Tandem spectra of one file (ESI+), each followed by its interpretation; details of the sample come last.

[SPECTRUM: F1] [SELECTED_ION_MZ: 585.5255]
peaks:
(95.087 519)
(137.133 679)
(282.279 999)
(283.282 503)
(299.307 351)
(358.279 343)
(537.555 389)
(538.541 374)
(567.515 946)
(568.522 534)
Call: Precursor loses H2O to 567.515. Observed at 10.5 min.

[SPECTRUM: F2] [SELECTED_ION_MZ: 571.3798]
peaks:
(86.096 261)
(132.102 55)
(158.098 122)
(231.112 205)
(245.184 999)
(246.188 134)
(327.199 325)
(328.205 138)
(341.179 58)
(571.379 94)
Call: By mass alone: 132.102 C6H14NO2+, 86.096 C5H12N+. Commonly read as 86.096 (leucine or isoleucine immonium), though other structures fit. Observed at 2.4 min.

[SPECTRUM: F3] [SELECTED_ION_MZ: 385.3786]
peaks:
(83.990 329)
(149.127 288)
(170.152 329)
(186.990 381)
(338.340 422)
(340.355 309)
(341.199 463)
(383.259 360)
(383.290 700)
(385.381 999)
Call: Precursor loses CH3NO to 340.355. By mass alone: 149.127 C6H17N2O2+. Observed at 10.2 min.

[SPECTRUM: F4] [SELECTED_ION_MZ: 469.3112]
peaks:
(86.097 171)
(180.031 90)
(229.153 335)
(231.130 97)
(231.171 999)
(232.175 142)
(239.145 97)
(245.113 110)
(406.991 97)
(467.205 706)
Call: By mass alone: 86.097 C5H12N+. Commonly read as 86.097 (leucine or isoleucine immonium), though other structures fit. Observed at 1.8 min.

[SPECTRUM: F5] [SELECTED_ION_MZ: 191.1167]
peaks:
(87.045 55)
(133.054 50)
(148.074 141) (C9H10NO+ (C2H5N lost))
(160.076 999) (C10H10NO+ (CH5N lost))
(168.113 61)
(191.117 172) (C11H15N2O+ (precursor))
Call: Ion C11H15N2O+, likely [M+H]+ of C11H14N2O; structure open. Likely class: Indoles and derivatives. A better scan would help confirm this. (p = 0.88). Observed at 0.7 min.
Chance of each structure for C11H14N2O [M+H]+: N-Methylserotonin, CNCCc1c[nH]c2ccc(O)cc12 (0.29) | Norpsilocin, CNCCc1c[nH]c2cccc(O)c12 (0.14) | alline, CN1CCC2(O)c3ccccc3NC12 (0.03) | not listed (0.54)

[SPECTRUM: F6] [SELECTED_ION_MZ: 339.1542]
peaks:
(124.110 218)
(128.070 279) (C6H10NO2+)
(150.091 152) (C9H12NO+)
(164.072 186)
(182.077 122)
(211.142 392)
(234.112 206) (C13H16NO3+)
(255.132 999) (C12H19N2O4+ (C4H4O2 lost))
(256.136 214)
(339.155 998) (C16H23N2O6+ (precursor))
Call: Ion formula probably C16H23N2O6+. Another ion of the same compound would help confirm this. (p = 0.80). Observed at 2.9 min.

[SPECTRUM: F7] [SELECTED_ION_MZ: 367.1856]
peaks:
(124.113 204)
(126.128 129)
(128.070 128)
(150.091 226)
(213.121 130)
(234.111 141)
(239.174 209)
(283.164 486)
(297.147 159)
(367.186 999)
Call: By mass alone: 126.128 C8H16N+. Formula candidates: C18H27N2O6+, score 0.20. Observed at 3.3 min.

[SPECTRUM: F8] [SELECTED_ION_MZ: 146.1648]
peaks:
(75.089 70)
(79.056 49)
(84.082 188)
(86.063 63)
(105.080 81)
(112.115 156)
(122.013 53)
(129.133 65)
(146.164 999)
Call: Composition C7H20N3+; not identified further. Observed at 0.7 min.

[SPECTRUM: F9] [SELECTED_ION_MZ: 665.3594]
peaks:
(89.059 344) (C4H9O2+)
(133.085 282) (C6H13O3+)
(177.112 126) (C8H17O4+)
(503.307 764) (C22H47O12+)
(504.314 221)
(569.315 999) (C26H49O13+ (C2H8O4 lost))
(570.314 286)
(599.311 83)
(663.204 62)
(663.294 75)
Call: Ion formula probably C28H57O17+. A better scan would help confirm this. (p = 0.74). Observed at 2.7 min.
Chance of each structure for C28H56O17 [M+H]+: OCCOCCOCCOCCOCCOCCOCCOCCOCCOCCOCCOC1OC(CO)C(O)C(O)C1O (in silico) (0.14) | not listed (0.86)

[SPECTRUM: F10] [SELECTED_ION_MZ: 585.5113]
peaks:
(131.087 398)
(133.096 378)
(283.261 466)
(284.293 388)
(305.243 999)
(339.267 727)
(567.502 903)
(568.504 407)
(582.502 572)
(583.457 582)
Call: Precursor loses H2O to 567.502. By mass alone: 133.096 C5H13N2O2+. Observed at 10.0 min.

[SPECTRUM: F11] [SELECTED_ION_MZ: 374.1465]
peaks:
(86.096 148) (C5H12N+)
(127.079 55)
(131.002 51)
(195.067 95)
(196.066 53)
(212.093 63) (C11H10N5+)
(227.179 91)
(242.103 999) (C12H12N5O+)
(243.108 183)
(261.154 64)
Call: Ion C17H20N5O5+, likely [M+H]+ of C17H19N5O5; structure open. Likely class: Purine nucleosides. (p = 0.72). Observed at 2.3 min.

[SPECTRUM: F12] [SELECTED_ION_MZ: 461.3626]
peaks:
(125.054 94)
(137.050 97)
(150.135 123)
(183.209 147)
(247.198 100)
(247.240 241) (C18H31+)
(265.260 232)
(311.293 999) (C20H39O2+)
(312.289 112)
(461.357 261) (C29H49O4+ (precursor))
Call: Ion formula probably C29H49O4+. (p = 0.58). Observed at 8.9 min.

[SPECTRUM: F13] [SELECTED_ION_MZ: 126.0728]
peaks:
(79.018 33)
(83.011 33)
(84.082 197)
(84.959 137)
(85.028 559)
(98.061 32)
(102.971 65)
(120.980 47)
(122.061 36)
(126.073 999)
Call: No annotation. Observed at 2.3 min.

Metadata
Species: Homo sapiens
Mass spectrometer: maXis
Preparation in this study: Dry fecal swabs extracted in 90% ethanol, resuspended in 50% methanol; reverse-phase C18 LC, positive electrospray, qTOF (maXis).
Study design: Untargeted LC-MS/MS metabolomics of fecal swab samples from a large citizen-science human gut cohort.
Material: feces
Extract: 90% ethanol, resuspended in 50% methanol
Clinical group: healthy
Dataset: AmericanGut3K dataset
Keywords: Fecal
